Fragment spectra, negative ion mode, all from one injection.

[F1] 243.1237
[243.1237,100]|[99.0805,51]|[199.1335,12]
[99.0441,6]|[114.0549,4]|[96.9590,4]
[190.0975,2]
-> Ion formula probably C12H19O5-. It comes off at 197 s.

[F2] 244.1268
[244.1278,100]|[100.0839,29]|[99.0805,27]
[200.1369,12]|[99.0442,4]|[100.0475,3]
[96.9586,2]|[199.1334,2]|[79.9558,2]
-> Ion formula probably C12H19O5-. What was isolated is the M+1 isotope of that ion. It comes off at 199 s.

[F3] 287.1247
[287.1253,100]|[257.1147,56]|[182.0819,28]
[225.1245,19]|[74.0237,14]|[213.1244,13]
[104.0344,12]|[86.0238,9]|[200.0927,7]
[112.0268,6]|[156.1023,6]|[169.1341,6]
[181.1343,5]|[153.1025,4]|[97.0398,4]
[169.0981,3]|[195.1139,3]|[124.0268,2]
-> Precursor loses CH2O to 257.1147, C2H2O3 to 213.1244. Ranked ion formulas (unconfirmed): C12H19N2O6-, score 0.86. If right, neutral C12H20N2O6, [M-H]-. Under C12H19N2O6-: peaks explained: 257.1147 C11H17N2O5-, 225.1245 C11H17N2O3-, 213.1244 C10H17N2O3-, 200.0927 C9H14NO4-, 195.1139 C10H15N2O2-, 182.0819 C9H12NO3-, 181.1343 C10H17N2O-, 169.1341 C9H17N2O-, 169.0981 C8H13N2O2-, 156.1023 C8H14NO2-. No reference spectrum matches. It comes off at 210 s.

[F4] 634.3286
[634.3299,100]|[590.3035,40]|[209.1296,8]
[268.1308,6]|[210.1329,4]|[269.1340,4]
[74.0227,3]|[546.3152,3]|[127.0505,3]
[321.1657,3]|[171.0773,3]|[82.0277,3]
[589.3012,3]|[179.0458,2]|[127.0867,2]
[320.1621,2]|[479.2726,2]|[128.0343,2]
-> The ion is C30H45N6O9-. What was isolated is the M+1 isotope of that ion. It comes off at 220 s.

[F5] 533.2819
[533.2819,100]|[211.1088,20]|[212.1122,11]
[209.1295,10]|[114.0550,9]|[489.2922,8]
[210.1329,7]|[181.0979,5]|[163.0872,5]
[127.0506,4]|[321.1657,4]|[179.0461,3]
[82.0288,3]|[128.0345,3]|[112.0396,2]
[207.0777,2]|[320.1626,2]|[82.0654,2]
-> Likely formula C26H39N5O7 ([M-H]-, ion C26H38N5O7-). Class: Polypeptides. What was isolated is the M+1 isotope of that ion. It comes off at 224 s.

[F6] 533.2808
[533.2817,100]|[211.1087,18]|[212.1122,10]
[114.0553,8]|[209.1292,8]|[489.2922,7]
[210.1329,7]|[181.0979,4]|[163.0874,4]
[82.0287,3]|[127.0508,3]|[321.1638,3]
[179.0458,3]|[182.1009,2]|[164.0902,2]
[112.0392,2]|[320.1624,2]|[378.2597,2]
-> Likely formula C26H39N5O7 ([M-H]-, ion C26H38N5O7-). Class: Polypeptides. What was isolated is the M+1 isotope of that ion. It comes off at 255 s.

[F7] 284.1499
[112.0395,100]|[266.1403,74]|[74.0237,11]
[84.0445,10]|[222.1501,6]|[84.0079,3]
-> Ion formula probably C14H22NO5-. It comes off at 264 s.

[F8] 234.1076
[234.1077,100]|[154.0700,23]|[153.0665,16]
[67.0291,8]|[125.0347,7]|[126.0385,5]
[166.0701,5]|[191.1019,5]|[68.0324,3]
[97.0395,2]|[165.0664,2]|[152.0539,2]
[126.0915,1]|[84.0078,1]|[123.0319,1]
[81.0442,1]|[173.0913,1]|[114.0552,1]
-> Ion formula probably C11H13N4O2-. What was isolated is the M+1 isotope of that ion. It comes off at 274 s.

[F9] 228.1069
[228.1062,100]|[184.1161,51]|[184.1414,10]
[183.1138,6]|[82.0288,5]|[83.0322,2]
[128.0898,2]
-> Precursor loses CO2 to 184.1161. Ranked ion formulas (unconfirmed): C11H18NO2S-, score 0.20. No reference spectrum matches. It comes off at 284 s.

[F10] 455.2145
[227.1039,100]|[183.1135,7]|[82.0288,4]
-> Ion formula probably C20H31N4O8-. It comes off at 288 s.
Peak formulas, by exact mass: 183.1135 = C9H15N2O2-; 227.1039 = C10H15N2O4-

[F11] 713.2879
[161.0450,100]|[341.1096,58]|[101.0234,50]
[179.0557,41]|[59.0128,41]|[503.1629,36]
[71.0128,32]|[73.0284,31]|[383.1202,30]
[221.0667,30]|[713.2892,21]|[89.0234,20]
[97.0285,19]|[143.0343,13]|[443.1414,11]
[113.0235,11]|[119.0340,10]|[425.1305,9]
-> Formula: undetermined. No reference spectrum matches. It comes off at 301 s.

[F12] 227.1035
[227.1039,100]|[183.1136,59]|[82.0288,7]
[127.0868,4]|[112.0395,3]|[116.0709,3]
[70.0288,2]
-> Precursor loses CO2 to 183.1136. Ranked ion formulas (unconfirmed): C10H15N2O4-, score 0.61. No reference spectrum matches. It comes off at 304 s.

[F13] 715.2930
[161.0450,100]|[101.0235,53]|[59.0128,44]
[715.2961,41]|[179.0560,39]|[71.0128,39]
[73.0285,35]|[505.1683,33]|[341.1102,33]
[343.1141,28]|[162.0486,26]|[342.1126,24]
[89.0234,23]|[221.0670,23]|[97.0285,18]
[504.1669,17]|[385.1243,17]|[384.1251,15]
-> Formula: undetermined. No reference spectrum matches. It comes off at 309 s.

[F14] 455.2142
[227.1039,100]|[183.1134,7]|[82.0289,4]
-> Ion formula probably C20H31N4O8-. It comes off at 317 s.
Peak formulas, by exact mass: 183.1134 = C9H15N2O2-; 227.1039 = C10H15N2O4-

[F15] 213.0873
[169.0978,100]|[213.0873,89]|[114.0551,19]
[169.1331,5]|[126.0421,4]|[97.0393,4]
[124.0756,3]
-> Ion formula probably C9H13N2O4-. This spectrum alone may not be enough to confirm it. It comes off at 319 s.
Peak formulas, by exact mass: 169.0978 = C8H13N2O2- (CO2 lost); 213.0873 = C9H13N2O4- (precursor)
Structure candidates for C9H14N2O4 [M-H]-, most likely first: CC(C)C(C(=O)O)N1C(=O)CC(N)C1=O (in silico) 7%; Cairomycin A, CC(C)C1NC(=O)C(CC(=O)O)NC1=O 6%; CC(C)C(NC(=O)C=CC(N)=O)C(=O)O (in silico) 3%; not listed 84%

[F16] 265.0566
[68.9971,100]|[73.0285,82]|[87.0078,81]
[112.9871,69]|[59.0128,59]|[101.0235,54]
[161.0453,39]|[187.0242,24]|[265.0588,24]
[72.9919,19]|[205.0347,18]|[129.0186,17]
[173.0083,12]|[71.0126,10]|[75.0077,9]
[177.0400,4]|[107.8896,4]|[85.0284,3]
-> The ion is C9H13O9-. It comes off at 352 s.

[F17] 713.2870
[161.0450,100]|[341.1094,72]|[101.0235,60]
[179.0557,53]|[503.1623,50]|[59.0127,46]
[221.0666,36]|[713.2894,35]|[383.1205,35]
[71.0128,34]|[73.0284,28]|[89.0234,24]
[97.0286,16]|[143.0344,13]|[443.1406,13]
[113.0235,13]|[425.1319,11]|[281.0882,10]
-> Ranked ion formulas (unconfirmed): C35H45N4O10S-, score 0.09. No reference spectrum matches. It comes off at 362 s.

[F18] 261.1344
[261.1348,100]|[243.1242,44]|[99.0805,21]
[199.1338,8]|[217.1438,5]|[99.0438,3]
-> Likely formula C12H22O6 ([M-H]-, ion C12H21O6-). It comes off at 372 s.
Peak formulas, by exact mass: 199.1338 = C11H19O3- (CH2O3 lost); 243.1242 = C12H19O5- (H2O lost); 261.1348 = C12H21O6- (precursor)

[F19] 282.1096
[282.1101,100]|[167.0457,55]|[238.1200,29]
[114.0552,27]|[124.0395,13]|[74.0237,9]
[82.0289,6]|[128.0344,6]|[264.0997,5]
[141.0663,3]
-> Ion formula probably C12H16N3O5-. It comes off at 391 s.
Peak formulas, by exact mass: 141.0663 = C6H9N2O2-; 167.0457 = C7H7N2O3-; 238.1200 = C11H16N3O3- (CO2 lost); 264.0997 = C12H14N3O4- (H2O lost); 282.1101 = C12H16N3O5- (precursor)

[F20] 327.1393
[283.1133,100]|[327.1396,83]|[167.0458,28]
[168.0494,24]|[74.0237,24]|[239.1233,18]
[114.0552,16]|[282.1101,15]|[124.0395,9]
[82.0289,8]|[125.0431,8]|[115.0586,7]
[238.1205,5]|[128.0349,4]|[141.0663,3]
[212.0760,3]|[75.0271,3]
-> The ion is C14H20N3O6-. What was isolated is the M+1 isotope of that ion. It comes off at 396 s.

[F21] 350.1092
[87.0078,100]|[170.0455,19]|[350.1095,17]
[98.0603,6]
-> Ion formula probably C13H20NO10-. This ion alone may not settle the call. It comes off at 412 s.

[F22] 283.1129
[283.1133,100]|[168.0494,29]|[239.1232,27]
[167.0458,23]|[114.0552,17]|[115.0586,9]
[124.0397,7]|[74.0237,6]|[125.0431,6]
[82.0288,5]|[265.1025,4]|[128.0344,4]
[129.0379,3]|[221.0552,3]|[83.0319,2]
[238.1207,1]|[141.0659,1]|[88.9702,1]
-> Precursor loses H2O to 265.1025, CO2 to 239.1232. Low-mass fragments fit 167.0458 C7H7N2O3-. Ranked ion formulas (unconfirmed): C13H19N2O3S-, score 0.11. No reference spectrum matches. It comes off at 420 s.

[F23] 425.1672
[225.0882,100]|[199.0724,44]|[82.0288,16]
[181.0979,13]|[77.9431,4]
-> Ranked ion formulas (unconfirmed): C18H25N4O8-, score 0.10. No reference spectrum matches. It comes off at 422 s.

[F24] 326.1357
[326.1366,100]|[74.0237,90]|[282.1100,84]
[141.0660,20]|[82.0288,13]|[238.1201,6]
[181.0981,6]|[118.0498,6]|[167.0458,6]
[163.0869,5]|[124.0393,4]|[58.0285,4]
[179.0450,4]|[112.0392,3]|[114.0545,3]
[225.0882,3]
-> Likely formula C14H21N3O6 ([M-H]-, ion C14H20N3O6-). It comes off at 439 s.

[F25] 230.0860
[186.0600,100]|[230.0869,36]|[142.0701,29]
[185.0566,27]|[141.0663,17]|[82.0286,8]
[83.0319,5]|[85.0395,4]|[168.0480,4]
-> Ranked ion formulas (unconfirmed): C10H16NO3S-, score 0.24. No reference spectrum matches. It comes off at 443 s.

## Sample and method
Organism: Homo sapiens
MS platform: Thermo Q Exactive HF hybrid Orbitrap
Study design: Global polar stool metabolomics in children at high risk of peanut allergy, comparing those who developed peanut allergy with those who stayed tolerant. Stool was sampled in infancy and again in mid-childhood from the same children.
Sample metadata: time: infancy; material: feces; clinical group: peanut allergic; chromatography: HILIC; SeQuant ZIC-pHILIC (150 x 2.1 mm,5um); allergic infant: Allergic infant
Study: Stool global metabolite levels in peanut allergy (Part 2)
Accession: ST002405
